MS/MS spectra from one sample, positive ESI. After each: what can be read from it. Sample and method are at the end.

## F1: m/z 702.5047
184.075:100 C5H15NO4P+,
185.077:9,
318.132:3,
339.285:4,
410.877:3,
456.896:3,
471.503:3,
563.530:4,
603.530:3,
702.509:36 C38H73NO8P+ precursor
Interpretation: Probably PC 30:2, C38H72NO8P, as [M+H]+. tR 559 s.

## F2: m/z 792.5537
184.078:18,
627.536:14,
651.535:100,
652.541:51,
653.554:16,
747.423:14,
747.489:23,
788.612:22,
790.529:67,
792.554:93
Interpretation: Ion formula C45H79NO8P+; adduct and structure open. tR 831 s.

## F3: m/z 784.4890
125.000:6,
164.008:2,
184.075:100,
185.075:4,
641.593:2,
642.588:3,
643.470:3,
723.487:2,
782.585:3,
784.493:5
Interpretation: Ion formula probably C43H72NNaO8P+. Class: Glycerophospholipids. tR 588 s.

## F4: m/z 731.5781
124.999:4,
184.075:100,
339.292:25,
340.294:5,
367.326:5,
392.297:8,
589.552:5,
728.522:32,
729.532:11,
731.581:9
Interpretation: Ion formula probably C41H81NO7P+. tR 625 s.

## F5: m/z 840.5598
184.075:72 C5H15NO4P+,
651.536:81,
652.543:52,
653.550:22,
655.568:100,
656.569:64 C42H74NO4+ (C7H5O4P lost),
699.546:51 C47H71O4+ (C2H8NO4P lost),
700.544:29 C43H75NO4P+ (C6H4O4 lost),
837.550:32,
840.568:77 C49H79NO8P+ precursor
Interpretation: Ion formula probably C49H79NO8P+. tR 631 s.

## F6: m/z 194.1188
135.045:69 C8H7O2+ (C3H9N lost),
177.163:7,
194.120:100 C11H16NO2+ precursor
Interpretation: Ion formula probably C11H16NO2+. This scan alone may not settle the call. tR 658 s.

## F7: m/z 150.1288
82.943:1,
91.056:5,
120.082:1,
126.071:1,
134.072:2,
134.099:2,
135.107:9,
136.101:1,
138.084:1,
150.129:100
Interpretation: Ion formula C10H16N+; adduct and structure open. This scan alone may not settle the call. tR 878 s.

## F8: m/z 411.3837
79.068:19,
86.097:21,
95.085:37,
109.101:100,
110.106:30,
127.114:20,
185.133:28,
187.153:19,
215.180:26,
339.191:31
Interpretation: By mass alone: 86.097 C5H12N+. Possible markers: 86.097 (leucine or isoleucine immonium). tR 544 s.

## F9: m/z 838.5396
133.103:11 C10H13+,
184.075:45,
651.536:100,
652.552:36,
655.563:16,
656.576:13,
697.525:49 C47H69O4+ (C2H8NO4P lost),
698.521:24,
836.551:29,
838.541:34 C49H77NO8P+ precursor
Interpretation: Ion formula probably C49H77NO8P+. tR 596 s.

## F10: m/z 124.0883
80.049:14 C5H6N+ (CH4N2 lost),
98.964:5,
116.972:7,
120.993:2,
124.088:100 C6H10N3+ precursor
Interpretation: Likely formula C6H9N3 ([M+H]+, ion C6H10N3+). This scan alone may not settle the call. tR 622 s.
Chance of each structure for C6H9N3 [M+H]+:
  benzene-1,3,5-triamine, Nc1cc(N)cc(N)c1, p=0.20
  benzene-1,2,4-triamine, Nc1ccc(N)c(N)c1, p=0.04
  something else, p=0.76

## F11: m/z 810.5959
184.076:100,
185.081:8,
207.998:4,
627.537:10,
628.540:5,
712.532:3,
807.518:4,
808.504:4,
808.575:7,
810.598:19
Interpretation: Tentatively the lipid PC 38:4 (C46H84NO8P, [M+H]+). tR 475 s.

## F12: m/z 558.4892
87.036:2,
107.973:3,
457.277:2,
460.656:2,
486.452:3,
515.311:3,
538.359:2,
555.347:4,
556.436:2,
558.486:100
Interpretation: Ion formula C34H65NNaO3+; adduct and structure open. Another ion of the same compound would help confirm this. tR 675 s.

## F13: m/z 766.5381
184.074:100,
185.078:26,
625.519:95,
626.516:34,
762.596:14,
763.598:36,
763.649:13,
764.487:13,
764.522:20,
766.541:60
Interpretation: Ion formula C43H77NO8P+; adduct and structure open. tR 721 s.

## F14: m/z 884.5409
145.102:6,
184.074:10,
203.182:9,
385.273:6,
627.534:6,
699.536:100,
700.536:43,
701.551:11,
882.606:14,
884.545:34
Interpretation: Ion formula probably C48H80NNaO10P+. tR 688 s.

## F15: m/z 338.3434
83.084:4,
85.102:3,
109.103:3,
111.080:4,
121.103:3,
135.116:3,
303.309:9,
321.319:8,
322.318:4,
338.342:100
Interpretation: Ion formula C22H44NO+; adduct and structure open. tR 537 s.

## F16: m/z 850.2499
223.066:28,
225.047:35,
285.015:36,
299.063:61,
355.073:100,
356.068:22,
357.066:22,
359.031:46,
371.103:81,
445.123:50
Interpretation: Reads as siloxane background ion. tR 704 s.

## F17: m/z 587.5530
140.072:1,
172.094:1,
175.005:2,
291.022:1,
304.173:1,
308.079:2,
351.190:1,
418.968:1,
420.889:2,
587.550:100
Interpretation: Ion formula probably C36H72N2NaO2+. Another ion of the same compound would help confirm this. tR 870 s.

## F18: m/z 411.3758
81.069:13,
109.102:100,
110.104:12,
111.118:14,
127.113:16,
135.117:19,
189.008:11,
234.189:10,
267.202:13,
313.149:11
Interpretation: By mass alone: 111.118 C8H15+. Ranked ion formulas (unconfirmed): C28H47N2+ (38% of fragment height). tR 545 s.

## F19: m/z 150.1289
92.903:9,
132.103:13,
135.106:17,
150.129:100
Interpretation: Ion formula probably C10H16N+. tR 713 s.

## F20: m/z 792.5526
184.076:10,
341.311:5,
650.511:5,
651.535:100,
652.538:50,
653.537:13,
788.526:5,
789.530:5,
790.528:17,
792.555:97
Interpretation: Ion formula C45H79NO8P+; adduct and structure open. tR 798 s.

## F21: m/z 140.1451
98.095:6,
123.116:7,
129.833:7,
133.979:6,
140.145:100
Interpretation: Ion formula probably C9H18N+. This scan alone may not settle the call. tR 880 s.

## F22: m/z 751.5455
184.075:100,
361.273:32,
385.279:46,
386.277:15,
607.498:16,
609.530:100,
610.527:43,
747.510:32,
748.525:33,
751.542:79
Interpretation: Neutral losses: C2H8NO4P to 610.527. Ranked ion formulas (unconfirmed): C40H80O10P+ (84% of fragment height). tR 705 s.

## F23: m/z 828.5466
146.983:27 C2H5NaO4P+,
158.967:9,
184.075:14,
623.515:12,
645.488:36,
646.490:7,
647.498:7,
769.484:37 C43H71NaO8P+ (C3H9N lost),
770.475:7 C42H70NNaO8P+ (C4H10 lost),
828.556:100 C46H80NNaO8P+ precursor
Interpretation: Ion formula C46H80NNaO8P+; adduct and structure open. Class: Glycerophospholipids. This scan alone may not settle the call. tR 824 s.

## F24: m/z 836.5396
119.085:13,
147.117:10 C11H15+,
184.075:32 C5H15NO4P+,
341.305:20 C21H41O3+,
651.541:100,
652.536:66,
653.557:29 C43H73O4+ (C3H6NO6P lost),
833.490:12,
834.586:11,
836.536:48
Interpretation: Tentatively the lipid PS 40:6 (C46H78NO10P, [M+H]+). tR 479 s.

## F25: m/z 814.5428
146.983:14,
184.074:100 C5H15NO4P+,
185.079:14,
627.544:13 C41H71O4+ (C6H6NO4P lost),
673.520:32,
674.521:13,
810.598:27,
811.609:29,
812.603:14,
814.542:29 C47H77NO8P+ precursor
Interpretation: Ion formula probably C47H77NO8P+. tR 610 s.

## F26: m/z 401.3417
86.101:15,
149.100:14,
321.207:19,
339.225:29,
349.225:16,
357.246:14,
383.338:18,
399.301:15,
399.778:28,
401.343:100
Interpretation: Ion formula probably C27H45O2+. Much of the strong signal is not assigned to this ion. tR 496 s.

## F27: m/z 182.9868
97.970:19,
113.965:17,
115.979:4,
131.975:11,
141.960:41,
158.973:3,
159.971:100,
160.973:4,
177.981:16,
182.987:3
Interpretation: Reads as inorganic or metal-containing ion. tR 890 s.

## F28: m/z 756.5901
86.096:2,
125.001:4,
184.075:100 C5H15NO4P+,
367.319:12,
390.278:2,
615.573:3,
621.484:4,
753.567:3,
754.579:3,
756.585:9
Interpretation: Ion formula probably C43H83NO7P+. Class: Glycerophospholipids. tR 593 s.

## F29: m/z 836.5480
184.075:59 C5H15NO4P+,
341.307:16 C21H41O3+,
398.264:11,
577.514:15,
651.536:100,
652.538:46,
653.542:11,
653.564:10,
655.560:11,
836.541:31
Interpretation: Ion formula probably C46H79NO10P+. Class: Glycerophospholipids. tR 550 s.

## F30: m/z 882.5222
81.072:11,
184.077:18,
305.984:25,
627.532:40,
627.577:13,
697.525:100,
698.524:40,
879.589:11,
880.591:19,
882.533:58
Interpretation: By mass alone: 81.072 C6H9+. tR 628 s.

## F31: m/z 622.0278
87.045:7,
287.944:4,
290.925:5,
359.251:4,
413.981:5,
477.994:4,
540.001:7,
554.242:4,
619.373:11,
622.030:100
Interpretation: By mass alone: 87.045 C4H7O2+. tR 542 s.

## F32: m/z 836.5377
125.003:9,
184.073:49 C5H15NO4P+,
341.315:15,
577.524:19 C37H69O4+,
578.521:10 C36H68NO4+,
651.537:100,
652.528:45,
653.537:30,
834.586:8,
836.546:47 C46H79NO10P+ precursor
Interpretation: Ion formula probably C46H79NO10P+. Class: Glycerophospholipids. This scan alone may not settle the call. tR 549 s.

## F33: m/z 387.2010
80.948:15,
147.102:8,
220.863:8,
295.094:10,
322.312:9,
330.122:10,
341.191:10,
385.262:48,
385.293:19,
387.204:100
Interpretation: Unknown. tR 719 s.

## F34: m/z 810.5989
86.099:6 C5H12N+,
146.984:17 C4H4O4P+,
184.076:100,
185.079:12,
627.545:13 C41H71O4+ (C5H14NO4P lost),
649.527:8,
667.528:6,
668.541:6 C39H75NO5P+ (C7H10O3 lost),
808.575:19,
810.593:26
Interpretation: Likely formula C46H84NO8P ([M+H]+, ion C46H85NO8P+). Class: Glycerophospholipids. tR 529 s.

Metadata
Species: Mus musculus
Instrument: Bruker impact HD (Q-TOF)
Preparation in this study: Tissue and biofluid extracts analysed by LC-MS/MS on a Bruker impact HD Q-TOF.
Run details: treatment: saline (vehicle control); time: embryonic day 17.5; material: fetal brain
Data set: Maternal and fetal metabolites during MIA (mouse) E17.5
